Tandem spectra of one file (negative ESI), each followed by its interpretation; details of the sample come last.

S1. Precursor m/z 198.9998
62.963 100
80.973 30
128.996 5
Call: Likely inorganic or metal-containing ion. Estimated probability 0.65. The spectrum may be mixed. Eluted at 5.9 min. CE 35.

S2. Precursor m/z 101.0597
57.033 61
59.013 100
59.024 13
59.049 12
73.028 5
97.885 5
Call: Mass differences fit C3H6 to 59.013. No confident formula. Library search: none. The spectrum may be mixed. Eluted at 6.0 min. CE 35.

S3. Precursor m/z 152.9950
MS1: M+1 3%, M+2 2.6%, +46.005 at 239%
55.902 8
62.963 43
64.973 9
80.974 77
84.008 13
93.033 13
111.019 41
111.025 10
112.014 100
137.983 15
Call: Likely inorganic or metal-containing ion. This scan alone may not settle the call. Estimated probability 0.77. Eluted at 6.1 min. CE 35.

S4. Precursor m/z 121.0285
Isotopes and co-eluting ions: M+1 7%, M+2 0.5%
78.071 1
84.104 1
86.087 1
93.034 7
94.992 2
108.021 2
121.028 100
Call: Mass differences fit CO to 93.034. Fragments with one fitting formula: 108.021 C4H2N3O-. No confident formula. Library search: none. Eluted at 6.2 min. CE 35.

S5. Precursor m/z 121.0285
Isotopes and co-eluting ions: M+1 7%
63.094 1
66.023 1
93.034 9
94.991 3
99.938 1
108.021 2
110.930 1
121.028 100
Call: Mass differences fit CO to 93.034. Fragments with one fitting formula: 108.021 C4H2N3O-. No confident formula. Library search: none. Eluted at 6.8 min. CE 35.

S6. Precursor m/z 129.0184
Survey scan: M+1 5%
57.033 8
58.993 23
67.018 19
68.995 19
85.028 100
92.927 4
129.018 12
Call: Tentative composition C5H5O4-. Eluted at 6.9 min. CE 35.

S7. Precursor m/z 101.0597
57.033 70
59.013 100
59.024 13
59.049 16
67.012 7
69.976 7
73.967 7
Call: Mass differences fit C3H6 to 59.013. No confident formula. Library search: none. The spectrum may be mixed. Eluted at 7.0 min. CE 35.

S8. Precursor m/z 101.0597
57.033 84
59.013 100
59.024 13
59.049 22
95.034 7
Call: Mass differences fit C3H6 to 59.013. No confident formula. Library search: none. The spectrum may be mixed. Eluted at 7.7 min. CE 35.

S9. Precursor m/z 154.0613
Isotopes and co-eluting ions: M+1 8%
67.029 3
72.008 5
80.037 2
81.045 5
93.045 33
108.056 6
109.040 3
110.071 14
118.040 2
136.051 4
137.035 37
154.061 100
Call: Mass differences fit NH3 to 137.035, H2O to 136.051, CO2 to 110.071, CH2O2 to 108.056. No confident formula. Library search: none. Eluted at 7.7 min. CE 35.

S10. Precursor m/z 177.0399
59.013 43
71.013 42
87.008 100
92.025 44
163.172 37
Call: Tentative composition C6H9O6-. This scan alone may not settle the call. The spectrum may be mixed. Eluted at 8.2 min. CE 35.

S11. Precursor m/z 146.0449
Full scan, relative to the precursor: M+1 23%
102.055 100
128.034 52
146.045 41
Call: Mass differences fit H2O to 128.034, CO2 to 102.055. No confident formula. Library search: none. Eluted at 8.3 min. CE 35.

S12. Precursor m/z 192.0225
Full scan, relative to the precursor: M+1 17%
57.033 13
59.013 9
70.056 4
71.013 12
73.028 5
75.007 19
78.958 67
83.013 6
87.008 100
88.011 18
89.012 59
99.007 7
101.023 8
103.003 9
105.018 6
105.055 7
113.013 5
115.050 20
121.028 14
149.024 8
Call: Tentative composition C6H7O7-. The selected precursor is its M+1 isotope peak. Eluted at 8.6 min. CE 35.

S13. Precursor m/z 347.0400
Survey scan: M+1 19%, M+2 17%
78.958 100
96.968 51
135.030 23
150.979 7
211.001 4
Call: Tentative composition C10H12N4O8P-. This scan alone may not settle the call. Eluted at 9.0 min. CE 35.

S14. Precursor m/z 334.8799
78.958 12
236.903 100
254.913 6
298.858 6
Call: Likely inorganic or metal-containing ion. Estimated probability 0.80. Eluted at 9.4 min. CE 35.

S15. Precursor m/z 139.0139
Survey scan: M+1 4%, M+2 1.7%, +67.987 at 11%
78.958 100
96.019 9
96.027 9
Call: Likely inorganic or metal-containing ion. Estimated probability 0.80. Eluted at 9.6 min. CE 35.

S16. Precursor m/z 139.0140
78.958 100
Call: Likely inorganic or metal-containing ion. This scan alone may not settle the call. Estimated probability 0.78. The spectrum may be mixed. Eluted at 10.0 min. CE 35.

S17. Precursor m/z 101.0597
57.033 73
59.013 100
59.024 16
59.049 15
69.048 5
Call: Mass differences fit C3H6 to 59.013. No confident formula. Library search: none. The spectrum may be mixed. Eluted at 10.2 min. CE 35.

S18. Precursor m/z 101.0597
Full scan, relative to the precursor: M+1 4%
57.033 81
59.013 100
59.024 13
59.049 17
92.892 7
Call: Mass differences fit C2H2O to 59.049, C3H6 to 59.013. No confident formula. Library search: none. Eluted at 10.6 min. CE 35.

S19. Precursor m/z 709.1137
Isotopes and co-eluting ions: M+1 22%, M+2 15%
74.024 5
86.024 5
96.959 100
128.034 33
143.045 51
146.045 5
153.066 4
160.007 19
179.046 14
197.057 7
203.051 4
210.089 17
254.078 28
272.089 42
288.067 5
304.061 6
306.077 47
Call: No confident formula. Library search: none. Eluted at 10.6 min. CE 35.

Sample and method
Sample origin: Mus musculus
Mass spectrometer: Thermo Q Exactive Orbitrap
Preparation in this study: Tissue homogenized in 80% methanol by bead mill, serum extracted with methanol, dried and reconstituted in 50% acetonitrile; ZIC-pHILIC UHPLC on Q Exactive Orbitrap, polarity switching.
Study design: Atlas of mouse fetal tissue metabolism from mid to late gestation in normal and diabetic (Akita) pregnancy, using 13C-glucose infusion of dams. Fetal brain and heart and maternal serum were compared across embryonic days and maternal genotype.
Treatment: 13C-glucose infusion of dam for 3 hours
Genotype: Akita diabetic dam
Time: embryonic day 10
Material: fetal heart
Health: diabetic pregnancy (hyperglycemic)
Project: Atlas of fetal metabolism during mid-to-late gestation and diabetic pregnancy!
